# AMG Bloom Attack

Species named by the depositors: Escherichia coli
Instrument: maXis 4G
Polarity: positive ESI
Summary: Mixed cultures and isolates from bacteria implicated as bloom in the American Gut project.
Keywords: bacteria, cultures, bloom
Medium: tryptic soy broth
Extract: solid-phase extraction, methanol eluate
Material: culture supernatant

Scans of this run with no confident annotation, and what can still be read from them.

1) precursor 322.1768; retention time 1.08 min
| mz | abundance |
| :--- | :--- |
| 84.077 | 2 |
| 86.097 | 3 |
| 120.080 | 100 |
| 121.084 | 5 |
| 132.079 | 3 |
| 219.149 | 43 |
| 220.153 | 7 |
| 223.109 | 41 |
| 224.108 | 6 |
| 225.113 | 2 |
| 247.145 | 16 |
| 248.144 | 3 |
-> [M+H]+ of C16H23N3O4; probably Val-Phe-Gly, CC(C)C(N)C(=O)NC(Cc1ccccc1)C(=O)NCC(=O)O or a near isomer. Likely class: Polypeptides. (p = 0.78).
Chance of each structure for C16H23N3O4 [M+H]+: Val-Phe-Gly, CC(C)C(N)C(=O)NC(Cc1ccccc1)C(=O)NCC(=O)O, p=78%; not listed, p=22%
Annotated peaks: 247.145 C14H19N2O2+ loss of C2H5NO2; 224.108 C15H14NO+ loss of CH10N2O3; 223.109 C11H15N2O3+ loss of C5H9NO; 219.149 C13H19N2O+; 120.080 C8H10N+

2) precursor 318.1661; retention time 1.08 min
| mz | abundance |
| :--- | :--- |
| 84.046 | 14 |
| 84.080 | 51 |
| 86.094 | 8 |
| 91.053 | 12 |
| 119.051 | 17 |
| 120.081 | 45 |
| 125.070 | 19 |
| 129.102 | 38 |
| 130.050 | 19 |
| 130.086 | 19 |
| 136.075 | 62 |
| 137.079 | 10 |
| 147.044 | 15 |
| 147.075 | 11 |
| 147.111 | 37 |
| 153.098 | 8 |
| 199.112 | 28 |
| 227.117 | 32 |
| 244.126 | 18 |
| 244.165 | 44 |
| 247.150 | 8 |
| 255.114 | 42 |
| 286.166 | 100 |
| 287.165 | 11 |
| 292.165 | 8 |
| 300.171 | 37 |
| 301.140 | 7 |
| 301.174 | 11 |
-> Best ion formula, uncertain: C13H24N3O6+. The call may need more than this one scan. (p = 0.77).
Chance of each structure for C13H23N3O6 [M+H]+: Leu-Asp-Ala, CC(C)CC(N)C(=O)NC(CC(=O)O)C(=O)NC(C)C(=O)O, p=11%; Ile-Asp-Ala, CCC(C)C(N)C(=O)NC(CC(=O)O)C(=O)NC(C)C(=O)O, p=6%; not listed, p=83%
Annotated peaks: 301.140 C13H21N2O6+ loss of NH3; 244.165 C11H22N3O3+ loss of C2H2O3; 147.111 C6H15N2O2+; 147.075 C5H11N2O3+; 147.044 C9H7O2+; 136.075 C8H10NO+; 130.086 C6H12NO2+; 130.050 C5H8NO3+; 129.102 C6H13N2O+; 125.070 C6H9N2O+; 120.081 C8H10N+; 91.053 C7H7+; 84.080 C5H10N+

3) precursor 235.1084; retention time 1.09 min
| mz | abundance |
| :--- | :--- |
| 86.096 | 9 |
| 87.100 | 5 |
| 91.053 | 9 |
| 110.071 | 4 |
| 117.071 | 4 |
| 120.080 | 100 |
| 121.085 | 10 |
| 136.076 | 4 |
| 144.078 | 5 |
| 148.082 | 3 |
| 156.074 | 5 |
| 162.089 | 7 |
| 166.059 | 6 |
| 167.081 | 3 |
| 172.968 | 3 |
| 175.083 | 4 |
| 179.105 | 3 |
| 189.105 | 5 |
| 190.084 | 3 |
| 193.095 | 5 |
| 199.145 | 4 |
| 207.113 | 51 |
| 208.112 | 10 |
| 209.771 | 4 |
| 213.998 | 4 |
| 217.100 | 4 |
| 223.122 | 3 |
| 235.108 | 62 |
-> Ion C12H15N2O3+, likely [M+H]+ of C12H14N2O3; structure open. Likely class: Carboxylic acids and derivatives. (p = 0.90).
Annotated peaks: 235.108 C12H15N2O3+ (precursor); 207.113 C11H15N2O2+ loss of CO; 120.080 C8H10N+; 117.071 C9H9+; 91.053 C7H7+

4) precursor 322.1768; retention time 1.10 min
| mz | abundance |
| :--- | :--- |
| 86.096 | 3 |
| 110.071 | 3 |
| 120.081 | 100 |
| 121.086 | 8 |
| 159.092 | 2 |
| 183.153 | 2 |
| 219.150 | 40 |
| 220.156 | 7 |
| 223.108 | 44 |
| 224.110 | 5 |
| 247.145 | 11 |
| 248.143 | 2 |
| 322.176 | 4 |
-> [M+H]+ of C16H23N3O4; probably Val-Phe-Gly, CC(C)C(N)C(=O)NC(Cc1ccccc1)C(=O)NCC(=O)O or a near isomer. Likely class: Polypeptides. (p = 0.78).
Chance of each structure for C16H23N3O4 [M+H]+: Val-Phe-Gly, CC(C)C(N)C(=O)NC(Cc1ccccc1)C(=O)NCC(=O)O, p=78%; not listed, p=22%
Annotated peaks: 247.145 C14H19N2O2+ loss of C2H5NO2; 223.108 C11H15N2O3+ loss of C5H9NO; 219.150 C13H19N2O+; 120.081 C8H10N+

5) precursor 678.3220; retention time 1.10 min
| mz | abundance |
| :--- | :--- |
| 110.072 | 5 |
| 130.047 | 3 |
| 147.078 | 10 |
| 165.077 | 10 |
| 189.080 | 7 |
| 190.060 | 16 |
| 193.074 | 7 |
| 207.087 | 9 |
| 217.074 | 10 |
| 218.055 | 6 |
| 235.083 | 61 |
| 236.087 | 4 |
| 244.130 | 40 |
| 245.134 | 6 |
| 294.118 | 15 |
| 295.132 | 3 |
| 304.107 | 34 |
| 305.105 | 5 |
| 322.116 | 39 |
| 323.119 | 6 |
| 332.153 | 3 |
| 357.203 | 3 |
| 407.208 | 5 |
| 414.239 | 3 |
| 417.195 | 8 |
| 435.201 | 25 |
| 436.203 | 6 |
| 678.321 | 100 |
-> Best ion formula, uncertain: C29H44N9O10+. (p = 0.84).
Annotated peaks: 678.321 C29H44N9O10+ (precursor); 218.055 C10H8N3O3+; 217.074 C15H9N2+; 190.060 C9H8N3O2+; 110.072 C5H8N3+

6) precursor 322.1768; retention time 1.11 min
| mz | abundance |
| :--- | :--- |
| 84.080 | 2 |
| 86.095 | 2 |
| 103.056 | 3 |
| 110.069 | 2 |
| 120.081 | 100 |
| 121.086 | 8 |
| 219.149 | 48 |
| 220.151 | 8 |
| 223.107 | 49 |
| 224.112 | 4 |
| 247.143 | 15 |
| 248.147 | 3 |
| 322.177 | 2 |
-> [M+H]+ of C16H23N3O4; probably Val-Phe-Gly, CC(C)C(N)C(=O)NC(Cc1ccccc1)C(=O)NCC(=O)O or a near isomer. Likely class: Polypeptides. (p = 0.78).
Chance of each structure for C16H23N3O4 [M+H]+: Val-Phe-Gly, CC(C)C(N)C(=O)NC(Cc1ccccc1)C(=O)NCC(=O)O, p=78%; not listed, p=22%
Annotated peaks: 322.177 C16H24N3O4+ (precursor); 247.143 C14H19N2O2+ loss of C2H5NO2; 223.107 C11H15N2O3+ loss of C5H9NO; 219.149 C13H19N2O+; 120.081 C8H10N+

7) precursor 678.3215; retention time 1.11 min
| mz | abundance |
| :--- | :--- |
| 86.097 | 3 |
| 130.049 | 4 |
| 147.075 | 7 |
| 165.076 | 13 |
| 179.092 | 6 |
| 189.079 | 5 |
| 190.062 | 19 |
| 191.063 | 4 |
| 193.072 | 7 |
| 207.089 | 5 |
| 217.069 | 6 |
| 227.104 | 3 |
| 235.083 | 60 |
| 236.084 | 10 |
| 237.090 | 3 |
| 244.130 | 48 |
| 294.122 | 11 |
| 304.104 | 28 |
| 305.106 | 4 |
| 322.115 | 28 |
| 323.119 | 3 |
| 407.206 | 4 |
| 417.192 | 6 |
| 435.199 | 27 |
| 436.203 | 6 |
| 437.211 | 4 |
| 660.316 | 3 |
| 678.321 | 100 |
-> Best ion formula, uncertain: C29H44N9O10+. (p = 0.84).
Annotated peaks: 678.321 C29H44N9O10+ (precursor); 147.075 C5H11N2O3+; 130.049 C5H8NO3+; 86.097 C5H12N+

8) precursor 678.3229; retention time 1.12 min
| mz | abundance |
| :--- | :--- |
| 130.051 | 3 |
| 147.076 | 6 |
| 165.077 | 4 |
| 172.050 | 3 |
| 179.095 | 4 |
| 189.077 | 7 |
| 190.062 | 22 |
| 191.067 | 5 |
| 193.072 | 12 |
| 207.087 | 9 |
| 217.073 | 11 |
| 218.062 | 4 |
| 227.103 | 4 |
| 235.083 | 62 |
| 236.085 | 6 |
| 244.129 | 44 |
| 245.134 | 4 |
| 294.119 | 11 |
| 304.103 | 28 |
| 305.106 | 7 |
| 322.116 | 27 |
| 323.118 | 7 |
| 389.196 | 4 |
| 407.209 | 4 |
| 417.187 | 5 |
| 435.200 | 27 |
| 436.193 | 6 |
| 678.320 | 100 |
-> Best ion formula, uncertain: C29H44N9O10+. (p = 0.84).
Annotated peaks: 678.320 C29H44N9O10+ (precursor); 217.073 C10H9N4O2+; 172.050 C9H6N3O+; 147.076 C5H11N2O3+; 130.051 C5H8NO3+

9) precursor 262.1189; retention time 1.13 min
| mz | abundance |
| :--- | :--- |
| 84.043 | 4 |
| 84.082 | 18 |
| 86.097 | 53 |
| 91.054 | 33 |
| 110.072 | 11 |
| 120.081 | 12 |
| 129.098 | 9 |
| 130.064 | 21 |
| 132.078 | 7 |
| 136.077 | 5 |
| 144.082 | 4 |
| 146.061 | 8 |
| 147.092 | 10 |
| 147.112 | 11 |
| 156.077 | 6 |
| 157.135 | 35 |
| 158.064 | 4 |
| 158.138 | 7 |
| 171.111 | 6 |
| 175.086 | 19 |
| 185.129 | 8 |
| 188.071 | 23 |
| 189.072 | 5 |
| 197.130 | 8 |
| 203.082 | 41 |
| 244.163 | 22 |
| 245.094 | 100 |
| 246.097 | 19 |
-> Best ion formula, uncertain: C13H16N3O3+. (p = 0.78).
Annotated peaks: 203.082 C11H11N2O2+ loss of C2H5NO; 188.071 C11H10NO2+ loss of C2H6N2O; 175.086 C10H11N2O+ loss of C3H5NO2; 156.077 C6H10N3O2+; 147.092 C9H11N2+; 146.061 C9H8NO+; 136.077 C8H10NO+; 130.064 C9H8N+; 120.081 C8H10N+; 110.072 C5H8N3+; 91.054 C7H7+; 86.097 C5H12N+; 84.082 C5H10N+

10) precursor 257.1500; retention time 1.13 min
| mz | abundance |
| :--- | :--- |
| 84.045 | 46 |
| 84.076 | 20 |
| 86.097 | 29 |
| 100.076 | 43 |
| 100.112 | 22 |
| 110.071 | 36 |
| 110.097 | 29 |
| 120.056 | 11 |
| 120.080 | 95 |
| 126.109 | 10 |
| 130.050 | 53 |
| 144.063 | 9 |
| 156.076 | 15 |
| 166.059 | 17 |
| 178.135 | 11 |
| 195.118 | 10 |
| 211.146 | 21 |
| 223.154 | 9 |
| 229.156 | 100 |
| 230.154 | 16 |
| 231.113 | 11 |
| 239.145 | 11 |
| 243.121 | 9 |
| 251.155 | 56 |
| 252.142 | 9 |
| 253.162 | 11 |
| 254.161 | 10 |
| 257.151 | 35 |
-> Best ion formula, uncertain: C12H21N2O4+. (p = 0.58).
Annotated peaks: 257.151 C12H21N2O4+ (precursor); 229.156 C11H21N2O3+ loss of CO; 130.050 C5H8NO3+; 120.080 C8H10N+; 110.097 C7H12N+; 100.112 C6H14N+; 100.076 C5H10NO+; 86.097 C5H12N+; 84.045 C4H6NO+

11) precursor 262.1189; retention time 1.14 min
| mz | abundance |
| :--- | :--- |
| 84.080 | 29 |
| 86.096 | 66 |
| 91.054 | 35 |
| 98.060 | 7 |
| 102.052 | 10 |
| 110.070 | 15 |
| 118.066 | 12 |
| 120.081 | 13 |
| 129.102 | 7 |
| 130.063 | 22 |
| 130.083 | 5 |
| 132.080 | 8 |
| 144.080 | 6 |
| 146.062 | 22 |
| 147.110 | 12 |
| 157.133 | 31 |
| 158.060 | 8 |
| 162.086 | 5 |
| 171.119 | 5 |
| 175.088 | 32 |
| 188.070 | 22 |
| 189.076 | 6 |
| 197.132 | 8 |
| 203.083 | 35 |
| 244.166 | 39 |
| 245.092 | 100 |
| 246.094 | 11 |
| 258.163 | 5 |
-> Tentatively Glycyl-tryptophan, NCC(=O)NC(Cc1c[nH]c2ccccc12)C(=O)O or a related isomer (C13H15N3O3, [M+H]+). (p = 0.50).
Chance of each structure for C13H15N3O3 [M+H]+: Glycyl-tryptophan, NCC(=O)NC(Cc1c[nH]c2ccccc12)C(=O)O, p=25%; Trp-gly, NC(Cc1c[nH]c2ccccc12)C(=O)NCC(=O)O, p=6%; not listed, p=69%
Annotated peaks: 245.092 C13H13N2O3+ loss of NH3; 203.083 C11H11N2O2+ loss of C2H5NO; 188.070 C11H10NO2+ loss of C2H6N2O; 175.088 C10H11N2O+ loss of C3H5NO2; 162.086 C5H12N3O3+; 158.060 C10H8NO+; 144.080 C10H10N+; 132.080 C9H10N+; 130.063 C9H8N+; 120.081 C8H10N+; 118.066 C8H8N+; 110.070 C5H8N3+; 98.060 C5H8NO+; 91.054 C7H7+; 86.096 C5H12N+; 84.080 C5H10N+

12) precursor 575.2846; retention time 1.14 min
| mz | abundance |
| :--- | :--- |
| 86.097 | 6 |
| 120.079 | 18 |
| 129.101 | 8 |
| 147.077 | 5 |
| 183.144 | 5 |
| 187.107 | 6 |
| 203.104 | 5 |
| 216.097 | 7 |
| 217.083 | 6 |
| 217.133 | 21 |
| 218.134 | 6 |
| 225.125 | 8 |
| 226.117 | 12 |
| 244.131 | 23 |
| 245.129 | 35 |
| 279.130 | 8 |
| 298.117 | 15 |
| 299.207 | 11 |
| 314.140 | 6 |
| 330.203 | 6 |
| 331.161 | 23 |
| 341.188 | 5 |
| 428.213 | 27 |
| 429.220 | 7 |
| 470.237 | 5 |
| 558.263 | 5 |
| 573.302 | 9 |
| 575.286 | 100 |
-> Tentatively NC(=O)CCC(NC(=O)C1CCCN1C(=O)C1CCCN1C(=O)C(N)Cc1ccccc1)C(=O)NC(CO)C(=O)O or a related isomer (C27H38N6O8, [M+H]+). Likely class: Polypeptides. This scan alone may not settle the call. (p = 0.69).
Chance of each structure for C27H38N6O8 [M+H]+: NC(=O)CCC(NC(=O)C1CCCN1C(=O)C1CCCN1C(=O)C(N)Cc1ccccc1)C(=O)NC(CO)C(=O)O, p=69%; not listed, p=31%
Annotated peaks: 575.286 C27H39N6O8+ (precursor); 470.237 C24H32N5O5+; 331.161 C13H23N4O6+; 299.207 C14H27N4O3+; 279.130 C9H19N4O6+; 244.131 C15H18NO2+; 226.117 C10H16N3O3+; 217.133 C13H17N2O+; 216.097 C8H14N3O4+; 187.107 C8H15N2O3+; 147.077 C5H11N2O3+; 129.101 C6H13N2O+; 120.079 C8H10N+; 86.097 C5H12N+

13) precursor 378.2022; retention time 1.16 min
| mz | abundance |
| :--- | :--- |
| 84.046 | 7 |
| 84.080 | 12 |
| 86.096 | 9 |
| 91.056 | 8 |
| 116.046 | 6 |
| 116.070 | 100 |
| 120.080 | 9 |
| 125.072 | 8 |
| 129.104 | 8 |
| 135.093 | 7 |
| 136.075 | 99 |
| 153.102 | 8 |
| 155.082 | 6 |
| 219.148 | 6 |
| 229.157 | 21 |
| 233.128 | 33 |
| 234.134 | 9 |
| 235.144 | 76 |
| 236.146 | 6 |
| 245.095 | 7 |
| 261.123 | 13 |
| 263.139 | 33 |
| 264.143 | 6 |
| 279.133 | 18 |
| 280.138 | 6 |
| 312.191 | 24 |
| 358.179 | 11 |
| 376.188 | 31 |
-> Tentatively Tyr-Val-Pro, CC(C)C(NC(=O)C(N)Cc1ccc(O)cc1)C(=O)N1CCCC1C(=O)O or a related isomer (C19H27N3O5, [M+H]+). Likely class: Carboxylic acids and derivatives. (p = 0.66).
Chance of each structure for C19H27N3O5 [M+H]+: Tyr-Val-Pro, CC(C)C(NC(=O)C(N)Cc1ccc(O)cc1)C(=O)N1CCCC1C(=O)O, p=66%; Val-Tyr-Pro, CC(C)C(N)C(=O)NC(Cc1ccc(O)cc1)C(=O)N1CCCC1C(=O)O, p=12%; not listed, p=22%
Annotated peaks: 312.191 C15H26N3O4+ loss of C4H2O; 279.133 C14H19N2O4+ loss of C5H9NO; 263.139 C14H19N2O3+; 261.123 C14H17N2O3+; 245.095 C18H13O+; 235.144 C13H19N2O2+; 234.134 C10H20NO5+; 233.128 C13H17N2O2+; 219.148 C13H19N2O+; 155.082 C7H11N2O2+; 153.102 C8H13N2O+; 136.075 C8H10NO+; 125.072 C6H9N2O+; 120.080 C8H10N+; 116.070 C5H10NO2+; 116.046 C3H6N3O2+; 91.056 C7H7+; 86.096 C5H12N+; 84.080 C5H10N+; 84.046 C4H6NO+

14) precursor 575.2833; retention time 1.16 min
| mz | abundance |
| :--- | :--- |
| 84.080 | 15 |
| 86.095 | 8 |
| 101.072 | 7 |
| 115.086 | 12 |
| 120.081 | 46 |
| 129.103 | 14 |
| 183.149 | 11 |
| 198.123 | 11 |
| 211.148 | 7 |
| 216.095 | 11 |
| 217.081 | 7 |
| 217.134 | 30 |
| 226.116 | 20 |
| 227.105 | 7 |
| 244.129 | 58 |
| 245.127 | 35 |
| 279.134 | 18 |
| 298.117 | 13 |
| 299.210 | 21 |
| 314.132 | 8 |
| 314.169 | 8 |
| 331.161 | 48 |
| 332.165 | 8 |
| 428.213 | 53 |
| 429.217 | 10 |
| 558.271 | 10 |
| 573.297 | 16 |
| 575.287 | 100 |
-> Tentatively NC(=O)CCC(NC(=O)C1CCCN1C(=O)C1CCCN1C(=O)C(N)Cc1ccccc1)C(=O)NC(CO)C(=O)O or a related isomer (C27H38N6O8, [M+H]+). Likely class: Polypeptides. This scan alone may not settle the call. (p = 0.70).
Chance of each structure for C27H38N6O8 [M+H]+: NC(=O)CCC(NC(=O)C1CCCN1C(=O)C1CCCN1C(=O)C(N)Cc1ccccc1)C(=O)NC(CO)C(=O)O, p=70%; not listed, p=30%
Annotated peaks: 575.287 C27H39N6O8+ (precursor); 245.127 C14H17N2O2+; 244.129 C10H18N3O4+; 217.134 C13H17N2O+; 211.148 C16H19+; 198.123 C9H16N3O2+; 183.149 C10H19N2O+; 129.103 C6H13N2O+; 120.081 C8H10N+; 115.086 C5H11N2O+; 101.072 C4H9N2O+; 86.095 C5H12N+; 84.080 C5H10N+

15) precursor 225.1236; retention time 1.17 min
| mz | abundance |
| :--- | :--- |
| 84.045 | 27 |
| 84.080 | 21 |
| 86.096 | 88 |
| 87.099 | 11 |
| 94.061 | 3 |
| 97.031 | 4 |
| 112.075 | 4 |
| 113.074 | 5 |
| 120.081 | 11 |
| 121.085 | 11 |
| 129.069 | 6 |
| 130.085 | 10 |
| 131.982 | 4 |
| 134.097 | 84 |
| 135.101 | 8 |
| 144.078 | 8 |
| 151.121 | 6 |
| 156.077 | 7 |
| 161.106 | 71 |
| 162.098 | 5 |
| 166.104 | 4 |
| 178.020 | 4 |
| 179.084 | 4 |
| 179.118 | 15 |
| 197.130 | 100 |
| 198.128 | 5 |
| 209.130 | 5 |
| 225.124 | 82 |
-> Ion C11H17N2O3+, likely [M+H]+ of C11H16N2O3; structure open. Likely class: Carboxylic acids and derivatives. (p = 0.77).
Annotated peaks: 225.124 C11H17N2O3+ (precursor); 197.130 C10H17N2O2+ loss of CO; 179.118 C10H15N2O+ loss of CH2O2; 161.106 C10H13N2+ loss of CH2O2 + H2O; 151.121 C9H15N2+ loss of C2H2O3; 134.097 C9H12N+ loss of C2H5NO3; 130.085 C6H12NO2+ loss of C5H5NO; 129.069 C10H9+ loss of CH8N2O3; 121.085 C5H13O3+; 120.081 C8H10N+; 86.096 C5H12N+; 84.080 C5H10N+; 84.045 C4H6NO+

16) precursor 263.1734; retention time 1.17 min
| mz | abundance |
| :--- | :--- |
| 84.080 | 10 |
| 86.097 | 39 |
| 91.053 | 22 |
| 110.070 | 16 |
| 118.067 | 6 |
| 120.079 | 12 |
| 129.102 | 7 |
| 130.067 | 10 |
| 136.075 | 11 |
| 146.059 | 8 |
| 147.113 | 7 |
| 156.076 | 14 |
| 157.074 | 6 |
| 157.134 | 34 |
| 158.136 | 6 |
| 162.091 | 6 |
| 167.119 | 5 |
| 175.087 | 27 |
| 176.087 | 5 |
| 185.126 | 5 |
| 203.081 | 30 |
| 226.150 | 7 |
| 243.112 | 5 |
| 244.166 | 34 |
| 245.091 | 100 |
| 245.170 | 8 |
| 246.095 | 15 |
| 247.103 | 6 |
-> Low-mass fragments fit 86.097 C5H12N+, 84.080 C5H10N+.

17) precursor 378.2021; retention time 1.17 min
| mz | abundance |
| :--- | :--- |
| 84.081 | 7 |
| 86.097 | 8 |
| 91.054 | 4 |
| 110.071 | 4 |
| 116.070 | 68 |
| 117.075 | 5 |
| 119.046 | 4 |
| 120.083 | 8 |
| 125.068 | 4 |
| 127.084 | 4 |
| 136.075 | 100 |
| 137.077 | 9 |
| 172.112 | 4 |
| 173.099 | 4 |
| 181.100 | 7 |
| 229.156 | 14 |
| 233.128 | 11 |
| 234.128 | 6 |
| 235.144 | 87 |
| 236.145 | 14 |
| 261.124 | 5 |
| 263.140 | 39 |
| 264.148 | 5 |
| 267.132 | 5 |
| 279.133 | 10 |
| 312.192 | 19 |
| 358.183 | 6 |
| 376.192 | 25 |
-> Tentatively Tyr-Val-Pro, CC(C)C(NC(=O)C(N)Cc1ccc(O)cc1)C(=O)N1CCCC1C(=O)O or a related isomer (C19H27N3O5, [M+H]+). Likely class: Carboxylic acids and derivatives. (p = 0.68).
Chance of each structure for C19H27N3O5 [M+H]+: Tyr-Val-Pro, CC(C)C(NC(=O)C(N)Cc1ccc(O)cc1)C(=O)N1CCCC1C(=O)O, p=68%; Val-Tyr-Pro, CC(C)C(N)C(=O)NC(Cc1ccc(O)cc1)C(=O)N1CCCC1C(=O)O, p=12%; not listed, p=20%
Annotated peaks: 312.192 C15H26N3O4+ loss of C4H2O; 279.133 C14H19N2O4+ loss of C5H9NO; 267.132 C13H19N2O4+; 264.148 C17H18N3+; 263.140 C14H19N2O3+; 261.124 C14H17N2O3+; 235.144 C13H19N2O2+; 234.128 C17H16N+; 233.128 C13H17N2O2+; 229.156 C11H21N2O3+; 181.100 C14H13+; 172.112 C12H14N+; 136.075 C8H10NO+; 119.046 C3H7N2O3+; 116.070 C5H10NO2+; 110.071 C5H8N3+; 86.097 C5H12N+; 84.081 C5H10N+

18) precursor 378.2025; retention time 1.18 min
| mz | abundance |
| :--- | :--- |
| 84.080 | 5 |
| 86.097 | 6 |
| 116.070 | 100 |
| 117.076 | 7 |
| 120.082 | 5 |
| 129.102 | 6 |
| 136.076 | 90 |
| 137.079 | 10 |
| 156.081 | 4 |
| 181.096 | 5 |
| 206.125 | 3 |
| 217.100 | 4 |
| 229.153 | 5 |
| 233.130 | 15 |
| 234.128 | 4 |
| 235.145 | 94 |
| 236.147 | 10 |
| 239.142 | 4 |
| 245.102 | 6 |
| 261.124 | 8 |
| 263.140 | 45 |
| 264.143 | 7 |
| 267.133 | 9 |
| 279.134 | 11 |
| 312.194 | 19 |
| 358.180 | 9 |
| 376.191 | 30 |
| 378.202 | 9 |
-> Tentatively Tyr-Val-Pro, CC(C)C(NC(=O)C(N)Cc1ccc(O)cc1)C(=O)N1CCCC1C(=O)O or a related isomer (C19H27N3O5, [M+H]+). Likely class: Carboxylic acids and derivatives. (p = 0.68).
Chance of each structure for C19H27N3O5 [M+H]+: Tyr-Val-Pro, CC(C)C(NC(=O)C(N)Cc1ccc(O)cc1)C(=O)N1CCCC1C(=O)O, p=68%; Val-Tyr-Pro, CC(C)C(N)C(=O)NC(Cc1ccc(O)cc1)C(=O)N1CCCC1C(=O)O, p=12%; not listed, p=20%
Annotated peaks: 378.202 C19H28N3O5+ (precursor); 279.134 C14H19N2O4+ loss of C5H9NO; 267.133 C13H19N2O4+; 261.124 C14H17N2O3+; 235.145 C13H19N2O2+; 233.130 C18H17+; 229.153 C11H21N2O3+; 217.100 C17H13+; 181.096 C9H13N2O2+; 136.076 C8H10NO+; 129.102 C6H13N2O+; 120.082 C8H10N+; 116.070 C5H10NO2+; 86.097 C5H12N+; 84.080 C5H10N+

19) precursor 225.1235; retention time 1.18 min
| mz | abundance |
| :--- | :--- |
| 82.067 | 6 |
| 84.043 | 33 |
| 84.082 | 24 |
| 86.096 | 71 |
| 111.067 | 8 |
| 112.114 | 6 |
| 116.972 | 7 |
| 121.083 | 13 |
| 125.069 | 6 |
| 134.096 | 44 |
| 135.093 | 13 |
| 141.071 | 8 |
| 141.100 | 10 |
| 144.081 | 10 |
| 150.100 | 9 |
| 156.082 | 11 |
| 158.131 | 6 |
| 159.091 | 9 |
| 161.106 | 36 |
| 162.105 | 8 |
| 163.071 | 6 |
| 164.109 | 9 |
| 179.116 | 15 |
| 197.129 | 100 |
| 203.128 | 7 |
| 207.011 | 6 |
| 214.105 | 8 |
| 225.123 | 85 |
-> Ion formula C11H17N2O3+; adduct and structure open. This scan alone may not settle the call. (p = 0.98).
Annotated peaks: 225.123 C11H17N2O3+ (precursor); 197.129 C10H17N2O2+ loss of CO; 179.116 C10H15N2O+ loss of CH2O2; 161.106 C10H13N2+ loss of CH2O2 + H2O; 159.091 C10H11N2+ loss of CH6O3; 144.081 C10H10N+ loss of CH7NO3; 141.100 C7H13N2O+ loss of C4H4O2; 135.093 C8H11N2+ loss of C3H6O3; 134.096 C9H12N+ loss of C2H5NO3; 125.069 C6H9N2O+; 86.096 C5H12N+; 84.082 C5H10N+; 84.043 C4H6NO+
